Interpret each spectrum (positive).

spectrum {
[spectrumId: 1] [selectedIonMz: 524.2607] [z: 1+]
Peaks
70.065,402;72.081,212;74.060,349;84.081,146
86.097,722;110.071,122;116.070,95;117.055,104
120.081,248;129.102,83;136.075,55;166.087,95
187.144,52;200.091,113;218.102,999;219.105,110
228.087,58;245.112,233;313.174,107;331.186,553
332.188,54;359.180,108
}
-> Fragments with one fitting formula: 86.097 C5H12N+, 74.060 C3H8NO+, 70.065 C4H8N+. Possible markers: 86.097 (leucine or isoleucine immonium), 70.065 (proline immonium). RT 2.7 min.

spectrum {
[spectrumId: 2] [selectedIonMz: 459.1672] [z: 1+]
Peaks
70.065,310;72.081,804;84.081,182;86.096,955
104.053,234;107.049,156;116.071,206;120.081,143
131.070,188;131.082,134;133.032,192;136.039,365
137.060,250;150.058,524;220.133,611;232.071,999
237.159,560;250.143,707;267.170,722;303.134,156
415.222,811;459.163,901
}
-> Fragments with one fitting formula: 86.096 C5H12N+, 72.081 C4H10N+, 70.065 C4H8N+. Possible markers: 86.096 (leucine or isoleucine immonium), 70.065 (proline immonium). RT 2.7 min.

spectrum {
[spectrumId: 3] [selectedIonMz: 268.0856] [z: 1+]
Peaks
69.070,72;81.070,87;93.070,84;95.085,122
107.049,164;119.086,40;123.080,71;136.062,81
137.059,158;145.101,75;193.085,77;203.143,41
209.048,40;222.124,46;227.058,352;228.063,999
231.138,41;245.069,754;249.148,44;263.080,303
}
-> Fragments with one fitting formula: 95.085 C7H11+, 93.070 C7H9+, 81.070 C6H9+. RT 2.8 min.

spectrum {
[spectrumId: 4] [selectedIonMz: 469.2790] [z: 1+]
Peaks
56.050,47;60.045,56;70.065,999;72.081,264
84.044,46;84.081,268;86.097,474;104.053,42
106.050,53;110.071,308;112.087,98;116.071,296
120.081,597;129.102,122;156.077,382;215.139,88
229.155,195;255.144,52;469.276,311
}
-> Fragments with one fitting formula: 120.081 C8H10N+, 86.097 C5H12N+, 70.065 C4H8N+. Possible markers: 120.081 (phenylalanine immonium), 86.097 (leucine or isoleucine immonium), 70.065 (proline immonium). RT 2.8 min.

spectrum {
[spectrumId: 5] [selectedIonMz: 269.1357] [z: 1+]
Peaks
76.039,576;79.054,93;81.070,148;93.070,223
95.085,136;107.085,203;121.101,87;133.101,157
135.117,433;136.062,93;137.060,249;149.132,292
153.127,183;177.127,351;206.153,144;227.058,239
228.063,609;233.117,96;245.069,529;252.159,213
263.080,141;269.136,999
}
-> Ion formula probably C12H22NaO5+. RT 2.8 min.

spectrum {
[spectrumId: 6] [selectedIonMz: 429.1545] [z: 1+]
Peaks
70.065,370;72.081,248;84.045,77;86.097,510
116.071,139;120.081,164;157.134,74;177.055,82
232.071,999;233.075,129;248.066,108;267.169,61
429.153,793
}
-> Fragments with one fitting formula: 86.097 C5H12N+, 72.081 C4H10N+, 70.065 C4H8N+. Possible markers: 86.097 (leucine or isoleucine immonium), 70.065 (proline immonium). RT 2.8 min.

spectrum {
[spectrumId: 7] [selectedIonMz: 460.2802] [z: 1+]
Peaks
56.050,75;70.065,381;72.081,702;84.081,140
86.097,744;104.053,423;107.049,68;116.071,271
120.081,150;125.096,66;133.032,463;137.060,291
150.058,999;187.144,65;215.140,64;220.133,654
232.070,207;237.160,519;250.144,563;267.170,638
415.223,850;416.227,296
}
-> Neutral losses: C2H7N to 415.223. Fragments with one fitting formula: 86.097 C5H12N+, 72.081 C4H10N+, 70.065 C4H8N+. Possible markers: 86.097 (leucine or isoleucine immonium), 70.065 (proline immonium). RT 2.8 min.

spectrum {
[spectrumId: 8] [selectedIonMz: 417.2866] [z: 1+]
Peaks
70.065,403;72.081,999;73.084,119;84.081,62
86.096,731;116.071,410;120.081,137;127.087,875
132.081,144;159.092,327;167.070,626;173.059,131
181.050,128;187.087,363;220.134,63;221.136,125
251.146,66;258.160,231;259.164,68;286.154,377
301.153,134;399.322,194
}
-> Tentative formulas, best first: C21H42N2O4P+ (score 0.22, explains 78%). Fragments with one fitting formula: 116.071 C5H10NO2+, 86.096 C5H12N+, 72.081 C4H10N+. Possible markers: 86.096 (leucine or isoleucine immonium). RT 2.8 min.

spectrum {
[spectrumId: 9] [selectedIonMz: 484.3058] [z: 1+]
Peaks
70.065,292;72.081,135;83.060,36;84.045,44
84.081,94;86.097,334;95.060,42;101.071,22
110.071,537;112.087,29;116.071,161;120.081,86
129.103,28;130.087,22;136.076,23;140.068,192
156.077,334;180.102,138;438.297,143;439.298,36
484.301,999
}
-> Fragments with one fitting formula: 116.071 C5H10NO2+, 86.097 C5H12N+, 70.065 C4H8N+. Possible markers: 86.097 (leucine or isoleucine immonium), 70.065 (proline immonium). RT 2.8 min.

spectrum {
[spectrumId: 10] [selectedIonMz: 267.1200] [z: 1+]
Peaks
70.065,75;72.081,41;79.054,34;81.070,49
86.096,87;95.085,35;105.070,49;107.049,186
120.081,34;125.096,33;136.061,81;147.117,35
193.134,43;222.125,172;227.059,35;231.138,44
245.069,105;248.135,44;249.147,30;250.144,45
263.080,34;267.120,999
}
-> Fragments with one fitting formula: 86.096 C5H12N+, 81.070 C6H9+, 70.065 C4H8N+. Possible markers: 86.096 (leucine or isoleucine immonium), 70.065 (proline immonium). RT 2.8 min.

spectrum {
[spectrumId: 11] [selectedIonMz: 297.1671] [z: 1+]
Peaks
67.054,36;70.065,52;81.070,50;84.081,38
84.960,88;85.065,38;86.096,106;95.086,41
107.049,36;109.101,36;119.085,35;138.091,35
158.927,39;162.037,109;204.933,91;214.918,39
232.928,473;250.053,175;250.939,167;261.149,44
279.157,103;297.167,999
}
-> Neutral losses: H2O to 279.157. Fragments with one fitting formula: 86.096 C5H12N+, 81.070 C6H9+, 70.065 C4H8N+. Possible markers: 86.096 (leucine or isoleucine immonium). RT 2.8 min.

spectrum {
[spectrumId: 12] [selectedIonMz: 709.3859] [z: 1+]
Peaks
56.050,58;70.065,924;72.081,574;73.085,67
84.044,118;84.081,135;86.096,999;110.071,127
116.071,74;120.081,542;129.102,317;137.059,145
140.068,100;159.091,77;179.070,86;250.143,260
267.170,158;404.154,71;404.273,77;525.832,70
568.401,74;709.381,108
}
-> Fragments with one fitting formula: 86.096 C5H12N+, 72.081 C4H10N+, 70.065 C4H8N+. Possible markers: 86.096 (leucine or isoleucine immonium), 70.065 (proline immonium). RT 2.8 min.

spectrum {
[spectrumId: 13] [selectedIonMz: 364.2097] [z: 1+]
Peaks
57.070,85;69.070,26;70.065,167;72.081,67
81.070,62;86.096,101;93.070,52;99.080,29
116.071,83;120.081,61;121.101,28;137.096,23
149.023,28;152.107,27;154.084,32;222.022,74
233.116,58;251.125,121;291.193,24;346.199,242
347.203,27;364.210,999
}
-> Ion formula probably C20H30NO5+. A better scan would help confirm this. RT 2.8 min.

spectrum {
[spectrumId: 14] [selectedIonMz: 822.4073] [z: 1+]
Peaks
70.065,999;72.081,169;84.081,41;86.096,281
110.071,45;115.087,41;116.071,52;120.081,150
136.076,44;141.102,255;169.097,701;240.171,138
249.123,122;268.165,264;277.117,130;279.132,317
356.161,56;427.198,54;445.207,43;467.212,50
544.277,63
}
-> Ion C41H56N7O11+, likely [M+H]+ of C41H55N7O11; structure open. A better scan would help confirm this. RT 2.8 min.

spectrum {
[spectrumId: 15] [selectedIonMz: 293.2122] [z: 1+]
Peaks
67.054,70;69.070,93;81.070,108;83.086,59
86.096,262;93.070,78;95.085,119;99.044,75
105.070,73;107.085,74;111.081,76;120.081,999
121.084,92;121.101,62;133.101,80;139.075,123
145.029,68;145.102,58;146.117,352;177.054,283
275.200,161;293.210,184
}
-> Fragments with one fitting formula: 95.085 C7H11+, 86.096 C5H12N+, 81.070 C6H9+. Possible markers: 86.096 (leucine or isoleucine immonium). RT 2.8 min.

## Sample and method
Organism: Mus musculus
Acquired on: Q Exactive
Method: C18 UHPLC, Q Exactive, positive mode
Material: feces
Strain: C57BL/6N
Project: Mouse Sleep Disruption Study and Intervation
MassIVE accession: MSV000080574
